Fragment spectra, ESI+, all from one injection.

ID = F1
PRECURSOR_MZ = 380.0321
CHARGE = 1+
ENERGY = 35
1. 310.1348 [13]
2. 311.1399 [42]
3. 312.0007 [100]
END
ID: Reads as inorganic or metal-containing ion. A better scan would help confirm this. Estimated probability 0.78. RT 16.5 min.

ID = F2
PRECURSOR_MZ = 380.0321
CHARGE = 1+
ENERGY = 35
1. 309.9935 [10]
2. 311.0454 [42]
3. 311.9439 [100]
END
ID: Reads as inorganic or metal-containing ion. A better scan would help confirm this. Estimated probability 0.78. RT 16.5 min.

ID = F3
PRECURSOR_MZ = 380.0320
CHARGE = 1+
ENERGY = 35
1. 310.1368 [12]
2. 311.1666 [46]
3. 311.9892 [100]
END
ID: Reads as inorganic or metal-containing ion. A better scan would help confirm this. Estimated probability 0.78. RT 16.6 min.

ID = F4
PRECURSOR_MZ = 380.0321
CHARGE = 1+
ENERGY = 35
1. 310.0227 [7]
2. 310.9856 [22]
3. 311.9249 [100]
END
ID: Reads as inorganic or metal-containing ion. Estimated probability 0.80. RT 16.6 min.

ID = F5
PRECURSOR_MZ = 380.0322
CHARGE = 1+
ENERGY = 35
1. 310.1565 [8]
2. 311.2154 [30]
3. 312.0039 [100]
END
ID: Reads as inorganic or metal-containing ion. A better scan would help confirm this. Estimated probability 0.78. RT 16.6 min.

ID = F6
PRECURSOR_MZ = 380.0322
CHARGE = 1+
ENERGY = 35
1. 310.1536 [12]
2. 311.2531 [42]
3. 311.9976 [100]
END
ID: Reads as inorganic or metal-containing ion. A better scan would help confirm this. Estimated probability 0.78. RT 16.6 min.

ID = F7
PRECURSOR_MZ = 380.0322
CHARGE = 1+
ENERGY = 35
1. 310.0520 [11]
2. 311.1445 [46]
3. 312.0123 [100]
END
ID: Reads as inorganic or metal-containing ion. A better scan would help confirm this. Estimated probability 0.78. RT 16.7 min.

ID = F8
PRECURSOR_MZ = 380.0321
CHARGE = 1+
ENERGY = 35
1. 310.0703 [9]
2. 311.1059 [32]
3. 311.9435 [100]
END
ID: Reads as inorganic or metal-containing ion. A better scan would help confirm this. Estimated probability 0.78. RT 16.7 min.

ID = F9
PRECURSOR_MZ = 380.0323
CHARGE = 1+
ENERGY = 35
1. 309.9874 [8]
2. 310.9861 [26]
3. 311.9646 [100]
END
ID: Reads as inorganic or metal-containing ion. A better scan would help confirm this. Estimated probability 0.78. RT 16.7 min.

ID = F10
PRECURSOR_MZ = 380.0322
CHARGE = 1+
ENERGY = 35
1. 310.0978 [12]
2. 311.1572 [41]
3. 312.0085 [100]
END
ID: Reads as inorganic or metal-containing ion. A better scan would help confirm this. Estimated probability 0.78. RT 16.8 min.

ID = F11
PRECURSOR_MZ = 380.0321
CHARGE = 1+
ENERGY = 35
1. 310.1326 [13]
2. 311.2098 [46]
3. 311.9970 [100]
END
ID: Reads as inorganic or metal-containing ion. A better scan would help confirm this. Estimated probability 0.78. RT 16.8 min.

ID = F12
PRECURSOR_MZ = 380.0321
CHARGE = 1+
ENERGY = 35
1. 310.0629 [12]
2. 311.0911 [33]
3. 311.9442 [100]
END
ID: Reads as inorganic or metal-containing ion. A better scan would help confirm this. Estimated probability 0.78. RT 16.8 min.

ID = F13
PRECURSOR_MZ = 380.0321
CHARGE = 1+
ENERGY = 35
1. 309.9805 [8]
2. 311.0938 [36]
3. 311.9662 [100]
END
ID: Reads as inorganic or metal-containing ion. Estimated probability 0.80. RT 16.9 min.

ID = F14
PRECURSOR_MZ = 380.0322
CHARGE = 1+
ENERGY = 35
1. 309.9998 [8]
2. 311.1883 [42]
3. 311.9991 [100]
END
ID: Reads as inorganic or metal-containing ion. A better scan would help confirm this. Estimated probability 0.78. RT 17.0 min.

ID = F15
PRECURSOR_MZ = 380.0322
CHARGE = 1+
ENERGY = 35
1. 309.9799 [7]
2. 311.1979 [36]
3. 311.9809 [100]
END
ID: Reads as inorganic or metal-containing ion. A better scan would help confirm this. Estimated probability 0.78. RT 17.0 min.

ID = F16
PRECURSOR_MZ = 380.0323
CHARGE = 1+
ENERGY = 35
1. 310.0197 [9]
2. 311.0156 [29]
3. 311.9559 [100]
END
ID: Reads as inorganic or metal-containing ion. A better scan would help confirm this. Estimated probability 0.78. RT 17.1 min.

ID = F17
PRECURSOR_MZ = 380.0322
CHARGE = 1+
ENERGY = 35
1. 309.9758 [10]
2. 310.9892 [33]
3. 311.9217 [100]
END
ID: Reads as inorganic or metal-containing ion. A better scan would help confirm this. Estimated probability 0.78. RT 17.1 min.

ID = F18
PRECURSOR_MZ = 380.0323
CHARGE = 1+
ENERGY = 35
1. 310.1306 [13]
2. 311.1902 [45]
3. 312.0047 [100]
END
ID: Reads as inorganic or metal-containing ion. A better scan would help confirm this. Estimated probability 0.78. RT 17.1 min.

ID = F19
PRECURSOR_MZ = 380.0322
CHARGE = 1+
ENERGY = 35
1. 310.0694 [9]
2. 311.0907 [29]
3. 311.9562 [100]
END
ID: Reads as inorganic or metal-containing ion. A better scan would help confirm this. Estimated probability 0.78. RT 17.1 min.

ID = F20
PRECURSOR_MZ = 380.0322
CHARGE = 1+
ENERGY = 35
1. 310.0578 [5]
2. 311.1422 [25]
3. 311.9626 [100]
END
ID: Reads as inorganic or metal-containing ion. A better scan would help confirm this. Estimated probability 0.78. RT 17.2 min.

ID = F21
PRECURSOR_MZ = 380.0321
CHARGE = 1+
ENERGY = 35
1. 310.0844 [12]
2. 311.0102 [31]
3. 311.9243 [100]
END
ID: Reads as inorganic or metal-containing ion. A better scan would help confirm this. Estimated probability 0.78. RT 17.2 min.

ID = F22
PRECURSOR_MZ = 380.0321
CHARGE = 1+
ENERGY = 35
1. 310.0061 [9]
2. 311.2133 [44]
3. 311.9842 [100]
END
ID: Reads as inorganic or metal-containing ion. A better scan would help confirm this. Estimated probability 0.78. RT 17.2 min.

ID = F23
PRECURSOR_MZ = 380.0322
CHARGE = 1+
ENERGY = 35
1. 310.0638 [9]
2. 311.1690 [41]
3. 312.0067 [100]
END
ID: Reads as inorganic or metal-containing ion. A better scan would help confirm this. Estimated probability 0.78. RT 17.3 min.

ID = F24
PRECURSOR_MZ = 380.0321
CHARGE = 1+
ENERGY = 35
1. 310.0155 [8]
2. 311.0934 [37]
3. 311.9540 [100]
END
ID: Reads as inorganic or metal-containing ion. A better scan would help confirm this. Estimated probability 0.78. RT 17.3 min.

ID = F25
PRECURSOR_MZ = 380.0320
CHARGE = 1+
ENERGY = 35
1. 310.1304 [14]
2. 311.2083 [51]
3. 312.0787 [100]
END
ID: Reads as inorganic or metal-containing ion. A better scan would help confirm this. Estimated probability 0.78. RT 17.4 min.

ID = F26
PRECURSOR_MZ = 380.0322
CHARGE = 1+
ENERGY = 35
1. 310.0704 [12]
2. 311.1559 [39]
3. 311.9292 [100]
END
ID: Reads as inorganic or metal-containing ion. A better scan would help confirm this. Estimated probability 0.78. RT 17.5 min.

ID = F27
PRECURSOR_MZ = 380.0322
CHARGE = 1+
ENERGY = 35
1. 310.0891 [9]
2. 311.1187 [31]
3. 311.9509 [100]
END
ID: Reads as inorganic or metal-containing ion. A better scan would help confirm this. Estimated probability 0.78. RT 17.5 min.

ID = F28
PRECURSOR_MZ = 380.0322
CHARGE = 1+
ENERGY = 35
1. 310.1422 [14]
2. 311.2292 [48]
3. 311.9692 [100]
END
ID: Reads as inorganic or metal-containing ion. A better scan would help confirm this. Estimated probability 0.78. RT 17.5 min.

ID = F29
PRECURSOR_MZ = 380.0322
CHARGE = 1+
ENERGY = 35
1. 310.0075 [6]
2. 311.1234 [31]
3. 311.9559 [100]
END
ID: Reads as inorganic or metal-containing ion. A better scan would help confirm this. Estimated probability 0.78. RT 17.6 min.

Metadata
Species named by the depositors: Spinacia oleracea
MS platform: LTQ-FT (Thermo Fisher Scientific)
This injection: organism: Spinacia oleracea; cultivar: Wasesaradaakari; treatment: UV cut film; tissue: leaf
